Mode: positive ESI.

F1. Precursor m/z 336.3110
81.0701; 3 / 83.0857; 3 / 85.1013; 19 C6H13+ / 89.0598; 100 / 95.0856; 3 / 97.1013; 4 / 107.0704; 6 C4H11O3+ / 109.1013; 2 / 111.1168; 2 / 133.0860; 28 / 151.0966; 60 C6H15O4+ / 319.2840; 17 C18H39O4+ (loss of NH3).
[M+NH4]+ of C18H38O4; probably Triethylene Glycol Monododecyl Ether, CCCCCCCCCCCCOCCOCCOCCO or a near isomer. Class: Organooxygen compounds. Confidence 0.72. Retention time: 11.0 min.
Candidates for C18H38O4 [M+NH4]+, with the chance of each: 0.72 Triethylene Glycol Monododecyl Ether, CCCCCCCCCCCCOCCOCCOCCO | 0.06 2-[2-[2-(10-methylundecoxy)ethoxy]ethoxy]ethanol, CC(C)CCCCCCCCCOCCOCCOCCO | 0.05 2-[2-[2-(3-methylundecoxy)ethoxy]ethoxy]ethanol, CCCCCCCCC(C)CCOCCOCCOCCO | 0.04 2-[2-[2-(9-methylundecoxy)ethoxy]ethoxy]ethanol, CCC(C)CCCCCCCCOCCOCCOCCO | 0.03 2-[2-[2-(5-methylundecoxy)ethoxy]ethoxy]ethanol, CCCCCCC(C)CCCCOCCOCCOCCO | 0.10 none of these

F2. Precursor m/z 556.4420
85.1013; 18 C6H13+ / 87.0442; 5 C4H7O2+ / 89.0598; 100 C4H9O2+ / 97.1013; 4 / 99.1169; 2 / 107.0703; 3 / 111.1169; 3 / 117.0910; 6 C6H13O2+ / 133.0860; 53 C6H13O3+ / 177.1123; 17 C8H17O4+ / 221.1385; 3 / 257.2478; 7 C16H33O2+ / 301.2739; 4 / 371.2281; 4 C16H35O9+ / 539.4158; 7 C28H59O9+ (loss of NH3).
Tentatively Octaethylene glycol monododecyl ether, CCCCCCCCCCCCOCCOCCOCCOCCOCCOCCOCCOCCO or a related isomer (C28H58O9, [M+NH4]+). Class: Organooxygen compounds. Confidence 0.58. Retention time: 10.9 min.
Candidates for C28H58O9 [M+NH4]+, with the chance of each: 0.58 Octaethylene glycol monododecyl ether, CCCCCCCCCCCCOCCOCCOCCOCCOCCOCCOCCOCCO | 0.42 none of these

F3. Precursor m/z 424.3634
85.1014; 20 C6H13+ / 87.0442; 2 / 89.0598; 100 / 97.1014; 3 / 99.1168; 3 / 107.0705; 3 / 111.1169; 2 / 117.0910; 3 / 133.0860; 45 / 151.0967; 4 C6H15O4+ / 177.1124; 8 / 195.1229; 2 / 239.1492; 15 C10H23O6+ / 257.2479; 3 / 407.3374; 16 C22H47O6+ (loss of NH3).
[M+NH4]+ of C22H46O6; probably Laureth-5, CCCCCCCCCCCCOCCOCCOCCOCCOCCO or a near isomer. Confidence 0.82. Retention time: 10.9 min.
Candidates for C22H46O6 [M+NH4]+, with the chance of each: 0.82 Laureth-5, CCCCCCCCCCCCOCCOCCOCCOCCOCCO | 0.18 none of these

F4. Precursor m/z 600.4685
85.1014; 17 C6H13+ / 87.0442; 6 C4H7O2+ / 89.0598; 100 C4H9O2+ / 97.1013; 4 C7H13+ / 99.1169; 2 / 107.0704; 2 / 111.1170; 3 / 117.0911; 7 C6H13O2+ / 133.0860; 53 C6H13O3+ / 177.1123; 16 C8H17O4+ / 213.2216; 2 / 221.1386; 3 / 257.2479; 6 C16H33O2+ / 301.2740; 4 / 415.2540; 3 / 583.4429; 5 C30H63O10+ (loss of NH3).
Tentatively CCCCCCCCCCOCC(C)OCC(C)OCCOCCOCCOCCOCCOCCOCCO or a related isomer (C30H62O10, [M+NH4]+). Class: Organooxygen compounds. Confidence 0.50. Retention time: 10.9 min.
Candidates for C30H62O10 [M+NH4]+, with the chance of each: 0.50 CCCCCCCCCCOCC(C)OCC(C)OCCOCCOCCOCCOCCOCCOCCO | 0.03 Polidocanol, CCCCCCCCCCCCOCCOCCOCCOCCOCCOCCOCCOCCOCCO | 0.47 none of these

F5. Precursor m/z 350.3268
83.0857; 2 / 85.1014; 63 C6H13+ / 87.0443; 6 C4H7O2+ / 89.0599; 77 / 99.1170; 6 C7H15+ / 107.0703; 6 C4H11O3+ / 113.1326; 4 C8H17+ / 127.1480; 2 / 133.0861; 23 / 151.0967; 100 C6H15O4+ / 333.3012; 29 C19H41O4+ (loss of NH3).
Tentatively 2-[2-(2-tridecoxyethoxy)ethoxy]ethanol, CCCCCCCCCCCCCOCCOCCOCCO or a related isomer (C19H40O4, [M+NH4]+). Class: Organooxygen compounds. Confidence 0.57. Retention time: 10.9 min.
Candidates for C19H40O4 [M+NH4]+, with the chance of each: 0.57 2-[2-(2-tridecoxyethoxy)ethoxy]ethanol, CCCCCCCCCCCCCOCCOCCOCCO | 0.43 none of these

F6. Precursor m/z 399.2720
81.0702; 5 C6H9+ / 83.0857; 7 C6H11+ / 95.0858; 6 C7H11+ / 101.0962; 4 C6H13O+ / 109.1015; 7 C8H13+ / 117.0546; 4 C5H9O3+ / 121.1016; 5 C9H13+ / 135.1170; 3 C10H15+ / 142.9387; 17 / 199.0732; 10 / 265.2531; 4 C18H33O+ / 296.2962; 4 / 299.1631; 3 / 319.2203; 4 / 339.2900; 8 / 341.2663; 4 C18H38NaO4+ (loss of C2H2O2) / 358.1510; 7 / 399.2704; 100 precursor.
C20H40NaO6+; most likely C20H40O6 as [M+Na]+. No structure assigned. This ion alone may not settle the call. Confidence 0.87. Retention time: 10.9 min.

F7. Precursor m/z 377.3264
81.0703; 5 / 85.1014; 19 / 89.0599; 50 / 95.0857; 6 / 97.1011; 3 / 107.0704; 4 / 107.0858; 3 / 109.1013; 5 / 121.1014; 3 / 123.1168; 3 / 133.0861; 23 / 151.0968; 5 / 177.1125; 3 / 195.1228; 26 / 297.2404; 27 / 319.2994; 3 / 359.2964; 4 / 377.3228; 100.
By mass alone: 151.0968 C6H15O4+, 133.0861 C6H13O3+, 123.1168 C9H15+, 121.1014 C9H13+, 109.1013 C8H13+, 107.0858 C8H11+, 107.0704 C4H11O3+, 97.1011 C7H13+, 95.0857 C7H11+, 89.0599 C4H9O2+, 85.1014 C6H13+, 81.0703 C6H9+. No confident formula. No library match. Retention time: 11.0 min.

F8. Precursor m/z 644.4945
85.1015; 9 C6H13+ / 87.0443; 9 C4H7O2+ / 89.0599; 100 C4H9O2+ / 98.0805; 6 / 109.1017; 6 C8H13+ / 122.0705; 5 / 133.0861; 46 C6H13O3+ / 138.9937; 6 / 177.1121; 10 C8H17O4+ / 363.2261; 13 / 457.3727; 7 / 459.2668; 6 / 644.4987; 46 precursor.
Tentatively CCCCCCCCCCCCOCCOCCOCCOCCOCCOCCOCCOCCOCCOCCO or a related isomer (C32H66O11, [M+NH4]+). Confidence 0.63. Retention time: 10.9 min.
Candidates for C32H66O11 [M+NH4]+, with the chance of each: 0.63 CCCCCCCCCCCCOCCOCCOCCOCCOCCOCCOCCOCCOCCOCCO | 0.03 CC(C)CC(C)CC(CC(C)C)OCCOCCOCCOCCOCCOCCOCCOCCOCCOCCO | 0.34 none of these

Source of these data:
Source given for the study: environmental samples
MS platform: Q Exactive
Study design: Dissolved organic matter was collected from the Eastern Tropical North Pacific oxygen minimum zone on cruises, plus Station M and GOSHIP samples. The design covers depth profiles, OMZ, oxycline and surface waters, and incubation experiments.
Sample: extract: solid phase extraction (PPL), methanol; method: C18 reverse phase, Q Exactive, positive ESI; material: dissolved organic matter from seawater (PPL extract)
Project: Lab ETNP 2017 and 2018
Keywords: DOM, marine metabolomes
